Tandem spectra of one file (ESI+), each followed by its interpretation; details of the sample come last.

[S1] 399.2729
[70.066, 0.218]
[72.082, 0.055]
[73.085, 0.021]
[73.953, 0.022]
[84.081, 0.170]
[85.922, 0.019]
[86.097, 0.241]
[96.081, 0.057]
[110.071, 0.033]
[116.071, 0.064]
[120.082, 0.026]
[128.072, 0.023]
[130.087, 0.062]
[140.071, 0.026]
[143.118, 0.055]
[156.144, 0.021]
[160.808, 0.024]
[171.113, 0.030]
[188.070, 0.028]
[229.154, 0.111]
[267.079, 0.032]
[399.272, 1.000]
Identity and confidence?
Small ions: 86.097 C5H12N+, 84.081 C5H10N+, 70.066 C4H8N+. No formula scored well. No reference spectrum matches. Observed at 181 s.

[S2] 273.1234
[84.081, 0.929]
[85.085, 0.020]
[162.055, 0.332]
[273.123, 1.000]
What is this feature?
Tentative composition C15H17N2O3+. Observed at 182 s.

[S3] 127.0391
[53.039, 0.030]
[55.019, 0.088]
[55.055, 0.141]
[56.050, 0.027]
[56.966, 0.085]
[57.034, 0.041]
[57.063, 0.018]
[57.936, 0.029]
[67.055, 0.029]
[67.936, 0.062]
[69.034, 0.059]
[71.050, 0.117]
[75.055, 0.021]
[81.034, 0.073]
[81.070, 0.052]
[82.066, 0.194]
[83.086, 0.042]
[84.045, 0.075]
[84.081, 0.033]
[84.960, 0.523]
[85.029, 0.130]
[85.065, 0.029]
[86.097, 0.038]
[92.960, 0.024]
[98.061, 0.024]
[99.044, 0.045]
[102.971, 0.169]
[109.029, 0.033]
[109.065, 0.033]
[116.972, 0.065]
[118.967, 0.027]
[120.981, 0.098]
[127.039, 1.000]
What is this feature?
Losses from the precursor: C2H2O to 85.029, CH2O2 to 81.034. Ion formula C6H7O3+; adduct and structure open. This scan alone may not settle the call. Observed at 182 s.

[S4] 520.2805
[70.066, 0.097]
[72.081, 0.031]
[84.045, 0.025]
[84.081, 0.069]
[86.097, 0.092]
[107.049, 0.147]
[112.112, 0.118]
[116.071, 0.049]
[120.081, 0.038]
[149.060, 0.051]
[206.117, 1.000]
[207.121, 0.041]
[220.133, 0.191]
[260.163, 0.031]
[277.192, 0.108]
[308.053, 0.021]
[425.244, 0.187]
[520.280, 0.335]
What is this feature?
C22H42N5O7S+; most likely C22H41N5O7S as [M+H]+. No structure assigned. Likely class: Polypeptides. This scan alone may not settle the call. Observed at 182 s.

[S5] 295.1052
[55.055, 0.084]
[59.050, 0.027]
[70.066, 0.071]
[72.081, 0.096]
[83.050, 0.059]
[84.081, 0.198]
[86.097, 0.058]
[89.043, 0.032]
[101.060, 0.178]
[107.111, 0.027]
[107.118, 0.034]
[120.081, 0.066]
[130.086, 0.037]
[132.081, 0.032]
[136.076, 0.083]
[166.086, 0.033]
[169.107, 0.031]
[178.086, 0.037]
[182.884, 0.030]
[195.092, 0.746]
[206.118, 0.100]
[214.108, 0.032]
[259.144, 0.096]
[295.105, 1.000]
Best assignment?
C15H16N2NaO3+; most likely C15H16N2O3 as [M+Na]+. No structure assigned. Another ion of the same compound would help confirm this. Observed at 182 s.

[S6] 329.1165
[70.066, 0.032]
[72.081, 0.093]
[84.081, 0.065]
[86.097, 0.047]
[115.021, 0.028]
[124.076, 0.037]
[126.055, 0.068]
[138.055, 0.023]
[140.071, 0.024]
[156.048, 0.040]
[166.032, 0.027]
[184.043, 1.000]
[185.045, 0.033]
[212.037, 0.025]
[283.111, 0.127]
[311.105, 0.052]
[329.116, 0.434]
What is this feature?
Losses from the precursor: CH2O2 to 283.111. Tentative composition C14H21N2O5S+. Observed at 183 s.

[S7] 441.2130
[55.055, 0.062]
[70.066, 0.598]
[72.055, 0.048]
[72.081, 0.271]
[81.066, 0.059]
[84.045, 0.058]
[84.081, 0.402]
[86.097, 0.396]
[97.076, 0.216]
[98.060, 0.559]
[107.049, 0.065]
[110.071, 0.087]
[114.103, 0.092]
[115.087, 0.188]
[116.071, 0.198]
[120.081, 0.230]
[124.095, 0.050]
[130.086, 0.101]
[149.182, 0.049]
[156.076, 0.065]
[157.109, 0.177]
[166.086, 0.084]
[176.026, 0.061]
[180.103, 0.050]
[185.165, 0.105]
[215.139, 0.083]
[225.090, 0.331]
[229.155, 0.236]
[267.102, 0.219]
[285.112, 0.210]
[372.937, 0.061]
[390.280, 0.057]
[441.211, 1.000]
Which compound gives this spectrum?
Small ions: 98.060 C5H8NO+, 84.081 C5H10N+, 70.066 C4H8N+. Tentative formulas, best first: C23H29N4O5+, score 0.49. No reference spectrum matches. Observed at 183 s.

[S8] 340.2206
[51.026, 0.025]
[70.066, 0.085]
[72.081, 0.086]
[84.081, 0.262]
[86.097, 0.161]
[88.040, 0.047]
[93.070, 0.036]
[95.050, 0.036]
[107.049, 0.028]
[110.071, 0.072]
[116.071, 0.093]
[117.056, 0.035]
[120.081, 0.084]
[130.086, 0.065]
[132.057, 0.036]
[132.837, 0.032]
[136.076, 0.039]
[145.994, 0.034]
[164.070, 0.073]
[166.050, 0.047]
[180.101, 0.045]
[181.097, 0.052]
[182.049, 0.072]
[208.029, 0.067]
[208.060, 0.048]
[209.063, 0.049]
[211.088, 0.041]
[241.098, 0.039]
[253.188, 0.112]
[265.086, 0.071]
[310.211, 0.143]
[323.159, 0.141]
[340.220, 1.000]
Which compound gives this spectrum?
Losses from the precursor: CH2O to 310.211. C15H31N3NaO4+; most likely C15H31N3O4 as [M+Na]+. No structure assigned. Another ion of the same compound would help confirm this. Observed at 184 s.

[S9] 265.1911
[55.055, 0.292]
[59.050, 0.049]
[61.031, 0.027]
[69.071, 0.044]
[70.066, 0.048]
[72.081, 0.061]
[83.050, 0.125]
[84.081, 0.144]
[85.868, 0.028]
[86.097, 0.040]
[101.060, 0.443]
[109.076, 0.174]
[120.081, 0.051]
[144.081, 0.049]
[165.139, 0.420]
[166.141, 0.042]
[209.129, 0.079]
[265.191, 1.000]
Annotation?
Losses from the precursor: C4H8 to 209.129. Tentative composition C15H25N2O2+. Observed at 184 s.

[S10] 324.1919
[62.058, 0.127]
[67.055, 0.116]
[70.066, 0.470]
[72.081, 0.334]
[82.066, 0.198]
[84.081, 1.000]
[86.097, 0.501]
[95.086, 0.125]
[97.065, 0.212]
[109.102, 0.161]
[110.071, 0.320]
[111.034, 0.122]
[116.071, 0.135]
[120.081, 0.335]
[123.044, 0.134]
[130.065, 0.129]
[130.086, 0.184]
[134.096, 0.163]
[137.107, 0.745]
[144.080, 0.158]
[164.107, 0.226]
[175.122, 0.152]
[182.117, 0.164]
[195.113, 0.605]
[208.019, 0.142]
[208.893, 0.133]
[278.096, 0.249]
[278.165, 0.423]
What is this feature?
Tentative composition C16H26N3O4+. Another ion of the same compound would help confirm this. Observed at 185 s.

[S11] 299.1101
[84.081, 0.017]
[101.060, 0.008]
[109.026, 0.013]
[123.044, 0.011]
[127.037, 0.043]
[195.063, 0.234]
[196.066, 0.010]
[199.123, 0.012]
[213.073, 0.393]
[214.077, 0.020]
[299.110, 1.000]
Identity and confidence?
Main product ions: 213.073 C8H14NaO5+, 195.063 C8H12NaO4+, 127.037 C4H8NaO3+. [M+Na]+ of C12H20O7, probably 3R-[3R-(3R-Hydroxybutyryloxy)-butyryloxy)buteric acid, CC(O)CC(=O)OC(C)CC(=O)OC(C)CC(=O)O. Observed at 185 s.
Ranked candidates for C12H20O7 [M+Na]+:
  3R-[3R-(3R-Hydroxybutyryloxy)-butyryloxy)buteric acid, CC(O)CC(=O)OC(C)CC(=O)OC(C)CC(=O)O 71%
  something else 29%

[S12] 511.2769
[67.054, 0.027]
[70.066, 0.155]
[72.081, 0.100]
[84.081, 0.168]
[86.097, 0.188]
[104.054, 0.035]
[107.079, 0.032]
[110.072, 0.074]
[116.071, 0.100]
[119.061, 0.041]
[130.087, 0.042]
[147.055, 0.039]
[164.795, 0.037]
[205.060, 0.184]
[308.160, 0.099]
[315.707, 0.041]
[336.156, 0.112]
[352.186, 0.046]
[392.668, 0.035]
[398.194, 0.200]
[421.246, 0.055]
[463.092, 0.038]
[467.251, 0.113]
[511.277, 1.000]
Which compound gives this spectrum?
Small ions: 86.097 C5H12N+, 84.081 C5H10N+, 70.066 C4H8N+. No formula scored well. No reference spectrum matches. Observed at 185 s.

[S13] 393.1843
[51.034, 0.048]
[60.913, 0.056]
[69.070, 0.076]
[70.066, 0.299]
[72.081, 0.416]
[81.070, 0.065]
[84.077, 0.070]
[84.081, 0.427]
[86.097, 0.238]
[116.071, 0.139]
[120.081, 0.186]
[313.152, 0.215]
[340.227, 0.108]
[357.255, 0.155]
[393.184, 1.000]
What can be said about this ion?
Small ions: 84.081 C5H10N+, 72.081 C4H10N+, 70.066 C4H8N+. No formula scored well. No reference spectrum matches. Observed at 186 s.

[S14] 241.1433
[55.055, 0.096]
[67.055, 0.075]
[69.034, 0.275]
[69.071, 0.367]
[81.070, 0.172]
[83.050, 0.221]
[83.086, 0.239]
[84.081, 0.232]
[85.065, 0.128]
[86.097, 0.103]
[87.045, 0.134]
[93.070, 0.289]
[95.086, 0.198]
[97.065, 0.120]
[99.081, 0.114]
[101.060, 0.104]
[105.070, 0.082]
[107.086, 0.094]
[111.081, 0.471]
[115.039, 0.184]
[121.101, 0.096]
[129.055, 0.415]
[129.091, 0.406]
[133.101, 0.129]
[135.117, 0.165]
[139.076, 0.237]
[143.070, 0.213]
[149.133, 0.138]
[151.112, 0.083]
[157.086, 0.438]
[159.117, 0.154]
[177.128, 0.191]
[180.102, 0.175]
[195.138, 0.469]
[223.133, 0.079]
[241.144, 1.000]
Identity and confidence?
Losses from the precursor: H2O to 223.133, CH2O2 to 195.138, CH2O2 + H2O to 177.128, C6H10O4 to 95.086. Small ions: 157.086 C8H13O3+, 129.055 C6H9O3+, 111.081 C7H11O+. No formula scored well. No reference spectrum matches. Observed at 186 s.

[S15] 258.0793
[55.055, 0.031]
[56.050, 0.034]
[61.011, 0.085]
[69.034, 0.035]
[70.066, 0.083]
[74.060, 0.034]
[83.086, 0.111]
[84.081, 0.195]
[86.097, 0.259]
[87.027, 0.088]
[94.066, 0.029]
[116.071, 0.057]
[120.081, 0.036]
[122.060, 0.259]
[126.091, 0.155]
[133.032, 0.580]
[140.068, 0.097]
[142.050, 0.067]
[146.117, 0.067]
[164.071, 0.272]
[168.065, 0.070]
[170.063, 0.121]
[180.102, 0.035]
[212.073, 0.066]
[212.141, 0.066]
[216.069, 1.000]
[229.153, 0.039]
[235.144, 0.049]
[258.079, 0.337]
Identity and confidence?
Losses from the precursor: C2H2O to 216.069. Small ions: 122.060 C7H8NO+, 86.097 C5H12N+, 84.081 C5H10N+. Tentative formulas, best first: C11H16NO4S+, score 0.89. Top candidate: [M+H]+ of C11H15NO4S. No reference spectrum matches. Observed at 186 s.

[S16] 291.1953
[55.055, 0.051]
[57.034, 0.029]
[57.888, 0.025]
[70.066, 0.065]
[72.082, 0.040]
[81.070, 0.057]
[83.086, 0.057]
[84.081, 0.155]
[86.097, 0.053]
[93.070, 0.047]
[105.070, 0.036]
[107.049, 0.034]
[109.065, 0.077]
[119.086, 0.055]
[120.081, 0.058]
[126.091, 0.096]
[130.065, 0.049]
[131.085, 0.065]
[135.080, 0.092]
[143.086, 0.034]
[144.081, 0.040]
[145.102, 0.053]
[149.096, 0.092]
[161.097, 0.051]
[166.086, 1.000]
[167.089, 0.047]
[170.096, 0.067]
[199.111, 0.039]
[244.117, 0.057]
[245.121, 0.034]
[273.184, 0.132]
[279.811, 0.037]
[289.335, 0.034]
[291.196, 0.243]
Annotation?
Small ions: 135.080 C9H11O+, 126.091 C7H12NO+, 84.081 C5H10N+. No formula scored well. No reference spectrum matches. Observed at 187 s.

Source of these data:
Species: Rattus norvegicus
MS platform: Q Exactive
Time: time point 1
Material: feces
Strain: Sprague Dawley
Latitude and longitude as deposited: 42.06 N, 87.67 W
Method: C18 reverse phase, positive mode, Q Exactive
Extract: methanol-water methanol-water (1:1)
Treatment: control diet
Data set: ONR Primary - Stool and Plasma
